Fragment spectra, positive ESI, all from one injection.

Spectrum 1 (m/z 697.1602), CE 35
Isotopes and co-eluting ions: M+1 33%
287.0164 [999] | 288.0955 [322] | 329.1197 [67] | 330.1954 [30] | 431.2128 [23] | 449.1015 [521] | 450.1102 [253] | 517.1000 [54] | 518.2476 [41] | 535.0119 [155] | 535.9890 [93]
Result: Composition C30H33O19+; not identified further. This scan alone may not settle the call. Retention time: 2289 s.

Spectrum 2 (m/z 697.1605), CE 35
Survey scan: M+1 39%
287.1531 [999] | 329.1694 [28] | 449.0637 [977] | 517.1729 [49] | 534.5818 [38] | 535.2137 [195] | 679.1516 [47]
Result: Composition C30H33O19+; not identified further. This scan alone may not settle the call. Some main peaks are unassigned, so the spectrum may be mixed. Retention time: 2258 s.

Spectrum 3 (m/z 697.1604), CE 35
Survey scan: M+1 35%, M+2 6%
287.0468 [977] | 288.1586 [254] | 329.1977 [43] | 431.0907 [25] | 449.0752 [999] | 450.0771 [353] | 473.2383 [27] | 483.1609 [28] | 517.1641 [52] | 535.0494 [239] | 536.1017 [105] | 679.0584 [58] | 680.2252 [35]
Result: Composition C30H33O19+; not identified further. This scan alone may not settle the call. Retention time: 2263 s.

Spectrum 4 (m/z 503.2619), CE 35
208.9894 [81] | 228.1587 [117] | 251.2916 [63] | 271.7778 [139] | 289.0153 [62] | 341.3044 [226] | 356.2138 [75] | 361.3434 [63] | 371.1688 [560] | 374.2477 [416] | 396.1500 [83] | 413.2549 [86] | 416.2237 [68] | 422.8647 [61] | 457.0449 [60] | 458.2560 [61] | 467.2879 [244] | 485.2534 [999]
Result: Tentative composition C26H40NaO8+. Retention time: 2265 s.

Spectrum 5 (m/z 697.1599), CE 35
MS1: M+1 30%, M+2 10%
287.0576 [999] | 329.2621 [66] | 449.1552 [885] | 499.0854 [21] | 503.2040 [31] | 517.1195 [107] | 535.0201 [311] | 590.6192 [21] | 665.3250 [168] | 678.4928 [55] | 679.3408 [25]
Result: Tentative composition C30H33O19+. This scan alone may not settle the call. Retention time: 2328 s.

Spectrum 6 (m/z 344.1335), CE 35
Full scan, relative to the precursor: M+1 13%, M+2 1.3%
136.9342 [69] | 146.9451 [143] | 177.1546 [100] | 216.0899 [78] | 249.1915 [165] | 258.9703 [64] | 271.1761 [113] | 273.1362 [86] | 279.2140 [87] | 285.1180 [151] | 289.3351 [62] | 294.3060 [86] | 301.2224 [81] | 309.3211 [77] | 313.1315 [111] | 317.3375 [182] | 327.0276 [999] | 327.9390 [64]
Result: Composition C15H22NO8+; not identified further. This scan alone may not settle the call. Some main peaks are unassigned, so the spectrum may be mixed. Retention time: 2316 s.

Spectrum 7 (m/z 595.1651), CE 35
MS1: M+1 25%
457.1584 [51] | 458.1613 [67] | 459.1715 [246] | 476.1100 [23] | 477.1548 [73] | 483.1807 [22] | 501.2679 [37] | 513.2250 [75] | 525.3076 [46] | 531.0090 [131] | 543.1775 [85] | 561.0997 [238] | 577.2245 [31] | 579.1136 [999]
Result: Tentative composition C27H31O15+. This scan alone may not settle the call. Some main peaks are unassigned, so the spectrum may be mixed. Retention time: 2245 s.

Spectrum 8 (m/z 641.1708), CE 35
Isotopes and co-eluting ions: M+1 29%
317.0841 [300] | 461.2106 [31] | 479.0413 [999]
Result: Tentative composition C28H33O17+. This scan alone may not settle the call. Retention time: 2268 s.

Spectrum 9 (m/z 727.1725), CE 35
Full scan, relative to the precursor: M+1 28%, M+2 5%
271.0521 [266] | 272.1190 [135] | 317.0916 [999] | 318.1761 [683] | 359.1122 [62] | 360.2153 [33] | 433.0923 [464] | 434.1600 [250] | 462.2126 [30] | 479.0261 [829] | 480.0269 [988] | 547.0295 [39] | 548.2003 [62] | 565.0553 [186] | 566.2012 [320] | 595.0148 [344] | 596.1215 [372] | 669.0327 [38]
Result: Composition C31H35O20+; not identified further. This scan alone may not settle the call. Retention time: 2311 s.

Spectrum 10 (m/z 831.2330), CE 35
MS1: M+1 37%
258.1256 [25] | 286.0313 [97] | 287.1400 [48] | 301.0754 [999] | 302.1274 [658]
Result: Tentative composition C39H43O20+. Confidence 0.66. Retention time: 2297 s.
Candidates for C39H43O20 [M]+, with the chance of each: Alatanin 2, COc1cc(-c2[o+]c3cc(O)cc(O)c3cc2OC2OC(COC3OC(CO)C(O)C(O)C3O)C(OC(=O)C=Cc3cc(OC)c(O)c(OC)c3)C(O)C2O)ccc1O: 0.22 | other: 0.78
Fragment ions: 301.0754 C9H17O11+

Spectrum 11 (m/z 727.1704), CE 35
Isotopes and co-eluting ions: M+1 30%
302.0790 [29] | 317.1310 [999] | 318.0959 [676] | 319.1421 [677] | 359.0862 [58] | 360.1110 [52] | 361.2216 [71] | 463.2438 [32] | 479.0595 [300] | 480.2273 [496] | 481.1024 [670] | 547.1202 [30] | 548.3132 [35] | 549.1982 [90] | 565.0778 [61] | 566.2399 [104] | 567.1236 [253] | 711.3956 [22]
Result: Composition C31H35O20+; not identified further. This scan alone may not settle the call. Retention time: 2318 s.

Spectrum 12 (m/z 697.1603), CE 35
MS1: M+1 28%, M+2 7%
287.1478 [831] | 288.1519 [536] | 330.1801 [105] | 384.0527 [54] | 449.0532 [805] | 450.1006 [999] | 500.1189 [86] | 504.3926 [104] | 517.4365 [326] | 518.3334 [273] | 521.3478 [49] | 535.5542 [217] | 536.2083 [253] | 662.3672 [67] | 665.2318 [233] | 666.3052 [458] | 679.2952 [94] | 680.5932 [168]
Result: Tentative composition C30H33O19+. This scan alone may not settle the call. Retention time: 2335 s.

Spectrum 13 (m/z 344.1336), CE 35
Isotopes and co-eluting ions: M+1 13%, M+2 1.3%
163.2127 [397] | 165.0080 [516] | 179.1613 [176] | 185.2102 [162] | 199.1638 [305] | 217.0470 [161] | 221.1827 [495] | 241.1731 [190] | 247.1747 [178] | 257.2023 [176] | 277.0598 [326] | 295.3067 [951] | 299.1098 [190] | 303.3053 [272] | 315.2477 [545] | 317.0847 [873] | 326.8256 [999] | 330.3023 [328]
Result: Composition C15H22NO8+; not identified further. This scan alone may not settle the call. Some main peaks are unassigned, so the spectrum may be mixed. Retention time: 2320 s.

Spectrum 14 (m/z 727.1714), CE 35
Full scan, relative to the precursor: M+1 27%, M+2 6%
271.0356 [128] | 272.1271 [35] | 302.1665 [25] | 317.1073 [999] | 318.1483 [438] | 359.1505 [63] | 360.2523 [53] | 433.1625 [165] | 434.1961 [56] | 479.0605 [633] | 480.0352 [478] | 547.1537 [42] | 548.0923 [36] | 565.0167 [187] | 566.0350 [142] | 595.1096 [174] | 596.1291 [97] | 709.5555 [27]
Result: Composition C31H35O20+; not identified further. This scan alone may not settle the call. Retention time: 2313 s.

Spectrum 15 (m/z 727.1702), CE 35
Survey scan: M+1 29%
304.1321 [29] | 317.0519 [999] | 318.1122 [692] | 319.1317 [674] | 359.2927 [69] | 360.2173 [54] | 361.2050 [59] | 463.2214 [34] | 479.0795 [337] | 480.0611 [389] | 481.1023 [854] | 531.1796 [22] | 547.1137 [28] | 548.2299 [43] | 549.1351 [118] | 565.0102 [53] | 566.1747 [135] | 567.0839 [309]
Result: Composition C31H35O20+; not identified further. This scan alone may not settle the call. Retention time: 2320 s.

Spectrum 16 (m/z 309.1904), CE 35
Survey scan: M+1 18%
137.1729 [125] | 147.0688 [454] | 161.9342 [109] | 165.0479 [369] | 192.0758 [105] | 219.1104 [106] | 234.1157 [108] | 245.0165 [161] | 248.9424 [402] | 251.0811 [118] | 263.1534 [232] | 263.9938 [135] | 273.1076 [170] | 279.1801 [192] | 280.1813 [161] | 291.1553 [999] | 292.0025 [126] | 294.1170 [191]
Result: Losses from the precursor: CH2O to 279.1801. No formula scored well. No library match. Retention time: 2304 s.

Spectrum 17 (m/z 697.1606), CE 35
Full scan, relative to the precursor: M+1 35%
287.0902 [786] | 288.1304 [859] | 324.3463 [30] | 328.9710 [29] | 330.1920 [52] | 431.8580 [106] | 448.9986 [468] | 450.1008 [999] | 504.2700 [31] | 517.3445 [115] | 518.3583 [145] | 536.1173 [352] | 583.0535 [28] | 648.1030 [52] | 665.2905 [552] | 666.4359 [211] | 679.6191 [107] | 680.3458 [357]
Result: Tentative composition C30H33O19+. Confidence 0.54. Retention time: 2333 s.
Fragment ions: 536.1173 C24H24O14+• | 450.1008 C17H22O14+• | 287.0902 C16H15O5+

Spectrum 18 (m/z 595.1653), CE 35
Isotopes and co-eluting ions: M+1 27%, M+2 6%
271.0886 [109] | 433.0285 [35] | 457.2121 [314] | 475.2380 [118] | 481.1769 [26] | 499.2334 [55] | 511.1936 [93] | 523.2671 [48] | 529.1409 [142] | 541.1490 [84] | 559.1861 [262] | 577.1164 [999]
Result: Tentative composition C27H31O15+. This scan alone may not settle the call. Some main peaks are unassigned, so the spectrum may be mixed. Retention time: 2275 s.

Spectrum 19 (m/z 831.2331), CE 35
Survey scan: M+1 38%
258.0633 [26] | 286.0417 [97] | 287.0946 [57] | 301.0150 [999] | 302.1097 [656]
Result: Tentative composition C39H43O20+. This scan alone may not settle the call. Retention time: 2295 s.

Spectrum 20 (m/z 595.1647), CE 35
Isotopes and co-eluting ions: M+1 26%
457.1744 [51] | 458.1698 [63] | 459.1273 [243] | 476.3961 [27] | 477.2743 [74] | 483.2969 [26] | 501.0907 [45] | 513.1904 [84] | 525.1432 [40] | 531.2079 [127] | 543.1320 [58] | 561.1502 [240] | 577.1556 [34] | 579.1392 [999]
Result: Tentative composition C27H31O15+. This scan alone may not settle the call. Retention time: 2246 s.

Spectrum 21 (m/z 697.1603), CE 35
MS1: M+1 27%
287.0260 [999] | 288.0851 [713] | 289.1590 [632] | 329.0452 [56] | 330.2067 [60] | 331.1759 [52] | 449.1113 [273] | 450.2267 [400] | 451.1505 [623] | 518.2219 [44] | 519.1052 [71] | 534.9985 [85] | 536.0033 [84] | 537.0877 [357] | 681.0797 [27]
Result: Composition C30H33O19+; not identified further. This scan alone may not settle the call. Retention time: 2294 s.

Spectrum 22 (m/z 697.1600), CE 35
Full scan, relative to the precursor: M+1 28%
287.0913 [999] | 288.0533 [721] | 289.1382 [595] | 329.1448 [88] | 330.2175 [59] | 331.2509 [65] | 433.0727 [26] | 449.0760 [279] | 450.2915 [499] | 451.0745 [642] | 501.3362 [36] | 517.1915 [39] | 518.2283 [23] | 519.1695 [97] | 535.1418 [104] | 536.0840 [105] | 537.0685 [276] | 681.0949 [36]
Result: Composition C30H33O19+; not identified further. This scan alone may not settle the call. Retention time: 2295 s.

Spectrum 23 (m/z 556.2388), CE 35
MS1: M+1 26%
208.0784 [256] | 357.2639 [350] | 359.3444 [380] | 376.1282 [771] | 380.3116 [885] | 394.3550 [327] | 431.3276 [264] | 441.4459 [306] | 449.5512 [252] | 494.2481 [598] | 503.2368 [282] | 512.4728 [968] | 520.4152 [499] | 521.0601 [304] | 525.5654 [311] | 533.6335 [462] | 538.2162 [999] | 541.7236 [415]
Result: Tentative composition C26H38NO12+. This scan alone may not settle the call. Some main peaks are unassigned, so the spectrum may be mixed. Retention time: 2300 s.

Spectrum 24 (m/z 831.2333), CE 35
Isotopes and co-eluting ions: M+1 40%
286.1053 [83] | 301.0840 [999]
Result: Tentative composition C39H43O20+. This scan alone may not settle the call. Retention time: 2292 s.

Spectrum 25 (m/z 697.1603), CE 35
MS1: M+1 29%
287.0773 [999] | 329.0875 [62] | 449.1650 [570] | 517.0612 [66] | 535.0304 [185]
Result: Composition C30H33O19+; not identified further. This scan alone may not settle the call. Confidence 0.93. Retention time: 2291 s.
Candidates for C30H33O19 [M]+, with the chance of each: Cyanidin 3-O-(6''-malonyl-3''-glucosyl-glucoside), O=C(O)CC(=O)OCC1OC(Oc2cc3c(O)cc(O)cc3[o+]c2-c2ccc(O)c(O)c2)C(O)C(OC2OC(CO)C(O)C(O)C2O)C1O: 0.11 | Cyanidin 3-(6''-malonylglucoside)-5-glucoside, O=C(O)CC(=O)OCC1OC(Oc2cc3c(OC4OC(CO)C(O)C(O)C4O)cc(O)cc3[o+]c2-c2ccc(O)c(O)c2)C(O)C(O)C1O: 0.05 | O=C(O)CC(=O)OCC1OC(Oc2cc3c(O)cc(O)cc3[o+]c2-c2ccc(O)c(OC3OC(CO)C(O)C(O)C3O)c2)C(O)C(O)C1O: 0.04 | other: 0.80
Fragment ions: 517.0612 C23H17O14+ | 329.0875 C14H17O9+ | 287.0773 C12H15O8+

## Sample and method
Listed for the study as a whole: Petroselinum crispum, blank sample
Acquired on: LTQ-FT (Thermo Fisher Scientific)
Sample: organism: Petroselinum crispum; cultivar: Paramount; tissue: shoot
Dataset: LC-MS analysis of parsley
Accession: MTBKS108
